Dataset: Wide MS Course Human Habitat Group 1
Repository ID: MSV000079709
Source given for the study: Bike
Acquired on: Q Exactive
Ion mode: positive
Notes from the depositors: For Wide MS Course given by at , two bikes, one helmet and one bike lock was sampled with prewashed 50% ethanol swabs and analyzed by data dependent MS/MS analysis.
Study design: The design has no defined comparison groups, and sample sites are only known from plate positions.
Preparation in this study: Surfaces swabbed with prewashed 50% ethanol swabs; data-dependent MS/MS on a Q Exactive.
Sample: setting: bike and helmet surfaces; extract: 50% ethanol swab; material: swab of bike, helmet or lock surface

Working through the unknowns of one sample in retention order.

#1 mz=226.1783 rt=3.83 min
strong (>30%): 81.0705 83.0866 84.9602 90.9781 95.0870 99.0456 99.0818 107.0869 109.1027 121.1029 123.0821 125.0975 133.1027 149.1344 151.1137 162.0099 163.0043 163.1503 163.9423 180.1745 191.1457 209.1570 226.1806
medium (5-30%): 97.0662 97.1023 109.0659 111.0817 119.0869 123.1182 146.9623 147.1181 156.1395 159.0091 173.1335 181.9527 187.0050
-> Unassigned.

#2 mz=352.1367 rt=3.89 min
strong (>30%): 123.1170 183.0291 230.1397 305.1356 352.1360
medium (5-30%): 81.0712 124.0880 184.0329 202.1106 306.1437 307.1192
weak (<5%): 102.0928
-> Low-mass fragments fit 123.1170 C9H15+. Candidate ion formulas, none certain: C15H23NNaO7+ (score 0.41, explains 63%).

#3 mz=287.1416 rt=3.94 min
strong (>30%): 175.0155 [C6H8O4P+]
medium (5-30%): 90.9772 107.0872 124.0884 165.1156 166.0999 176.0211 220.9349 231.0781 [C10H16O4P+ loss of C4H8]
weak (<5%): 79.0552 [C6H7+]
-> Best ion formula, uncertain: C14H24O4P+.
Ranked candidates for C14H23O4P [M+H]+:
dibutyl phenyl phosphate, CCCCOP(=O)(OCCCC)Oc1ccccc1 38%
none of these 62%

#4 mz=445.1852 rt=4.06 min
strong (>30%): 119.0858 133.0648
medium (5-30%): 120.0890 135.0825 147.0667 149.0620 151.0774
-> Low-mass fragments fit 147.0667 C7H7N4+, 119.0858 C9H11+.

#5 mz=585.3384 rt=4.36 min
strong (>30%): 123.1170 [C9H15+] 216.1229 [C10H18NO4+] 371.2173 [C18H31N2O6+] 585.3375 [precursor]
medium (5-30%): 81.0704 [C6H9+] 84.0813 [C5H10N+] 99.0445 [C5H7O2+] 102.0917 [C5H12NO+] 115.0392 [C5H7O3+] 124.1204 159.0652 [C7H11O4+] 202.1104 [C12H14N2O+•] 217.1261 324.2163 372.2206
weak (<5%): 145.0497 [C6H9O4+] 325.2196
-> Best ion formula, uncertain: C29H49N2O10+.

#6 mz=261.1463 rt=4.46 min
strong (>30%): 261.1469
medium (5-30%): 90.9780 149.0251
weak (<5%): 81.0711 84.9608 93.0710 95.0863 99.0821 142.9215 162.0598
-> Best ion formula, uncertain: C14H22NaO3+. Another ion of the same compound would help confirm this.

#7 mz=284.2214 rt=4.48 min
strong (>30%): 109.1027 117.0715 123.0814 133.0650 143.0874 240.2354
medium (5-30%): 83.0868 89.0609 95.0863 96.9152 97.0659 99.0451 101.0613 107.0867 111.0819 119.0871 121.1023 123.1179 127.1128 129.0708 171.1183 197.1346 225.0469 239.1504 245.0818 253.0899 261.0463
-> Low-mass fragments fit 127.1128 C8H15O+, 123.0814 C8H11O+, 95.0863 C7H11+.

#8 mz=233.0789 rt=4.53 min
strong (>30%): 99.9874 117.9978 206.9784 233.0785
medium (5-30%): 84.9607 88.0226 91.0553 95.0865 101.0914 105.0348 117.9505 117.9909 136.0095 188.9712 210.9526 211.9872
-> Best ion formula, uncertain: C11H14NaO4+. The call may need more than this one scan. Much of the strong signal is not assigned to this ion.
